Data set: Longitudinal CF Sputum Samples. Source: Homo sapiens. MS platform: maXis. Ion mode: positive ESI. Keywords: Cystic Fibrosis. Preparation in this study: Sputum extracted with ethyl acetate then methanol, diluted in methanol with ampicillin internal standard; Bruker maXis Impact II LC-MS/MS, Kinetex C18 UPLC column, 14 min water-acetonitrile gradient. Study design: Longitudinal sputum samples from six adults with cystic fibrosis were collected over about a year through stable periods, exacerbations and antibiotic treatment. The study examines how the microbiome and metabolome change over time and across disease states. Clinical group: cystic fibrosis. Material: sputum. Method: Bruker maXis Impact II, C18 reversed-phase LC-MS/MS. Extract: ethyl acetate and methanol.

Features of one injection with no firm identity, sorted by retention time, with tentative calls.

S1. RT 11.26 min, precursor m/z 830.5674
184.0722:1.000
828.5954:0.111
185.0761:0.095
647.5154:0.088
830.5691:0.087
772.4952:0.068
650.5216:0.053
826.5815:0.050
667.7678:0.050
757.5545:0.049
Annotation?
C48H81NO8P+; most likely C48H80NO8P as [M+H]+. No structure assigned.
Peaks:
- 830.5691: C48H81NO8P+ precursor
- 757.5545: C46H78O6P+ (C2H3NO2 lost)

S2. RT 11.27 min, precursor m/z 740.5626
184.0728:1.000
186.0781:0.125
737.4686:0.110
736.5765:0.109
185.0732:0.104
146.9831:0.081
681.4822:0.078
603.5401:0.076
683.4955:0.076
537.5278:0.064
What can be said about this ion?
A weak lead: PC O-34:4, C42H78NO7P, [M+H]+. A better scan would help confirm this.
Peaks:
- 681.4822: C39H70O7P+ (C3H9N lost)
- 146.9831: C4H4O4P+

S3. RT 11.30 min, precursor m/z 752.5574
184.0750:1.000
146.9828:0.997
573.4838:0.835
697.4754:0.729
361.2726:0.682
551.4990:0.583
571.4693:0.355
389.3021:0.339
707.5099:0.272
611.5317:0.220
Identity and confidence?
Best ion formula, uncertain: C43H79NO7P+. A better scan would help confirm this.
Peaks:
- 573.4838: C37H65O4+ (C6H14NO3P lost)
- 571.4693: C37H63O4+ (C6H16NO3P lost)
- 551.4990: C35H67O4+
- 389.3021: C25H41O3+
- 361.2726: C23H37O3+

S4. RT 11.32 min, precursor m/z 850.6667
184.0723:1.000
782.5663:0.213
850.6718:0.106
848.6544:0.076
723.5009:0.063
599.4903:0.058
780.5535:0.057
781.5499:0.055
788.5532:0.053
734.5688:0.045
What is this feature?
Probably PC O-42:5, C50H92NO7P, as [M+H]+.

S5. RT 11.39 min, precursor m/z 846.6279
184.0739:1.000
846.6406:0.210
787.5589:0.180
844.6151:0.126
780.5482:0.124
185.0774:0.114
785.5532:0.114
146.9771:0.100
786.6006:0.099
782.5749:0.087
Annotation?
Best ion formula, uncertain: C48H90NNaO7P+. This ion alone may not settle the call.
Peaks:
- 846.6406: C48H90NNaO7P+ precursor
- 787.5589: C45H81NaO7P+ (C3H9N lost)

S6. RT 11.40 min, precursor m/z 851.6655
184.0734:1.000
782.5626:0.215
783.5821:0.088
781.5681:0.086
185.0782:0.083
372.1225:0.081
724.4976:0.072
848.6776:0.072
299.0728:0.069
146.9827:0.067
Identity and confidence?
A weak lead: PC O-42:5, C50H92NO7P, [M+H]+. What was isolated is the M+1 isotope of that ion.

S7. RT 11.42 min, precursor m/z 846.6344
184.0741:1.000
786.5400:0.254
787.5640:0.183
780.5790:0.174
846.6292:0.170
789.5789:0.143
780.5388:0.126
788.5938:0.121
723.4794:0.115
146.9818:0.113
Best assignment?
A weak lead: PC O-42:7, C50H88NO7P, [M+H]+.
Peaks:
- 846.6292: C50H89NO7P+ precursor
- 789.5789: C47H82O7P+ (C3H7N lost)
- 788.5938: C47H83NO6P+ (C3H6O lost)
- 787.5640: C47H80O7P+ (C3H9N lost)
- 780.5790: C49H81O5P+•

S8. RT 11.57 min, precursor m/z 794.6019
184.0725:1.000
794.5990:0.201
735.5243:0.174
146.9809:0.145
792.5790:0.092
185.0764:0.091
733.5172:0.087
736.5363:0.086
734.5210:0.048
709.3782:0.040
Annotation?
C46H85NO7P+; most likely C46H84NO7P as [M+H]+. No structure assigned. A better scan would help confirm this.
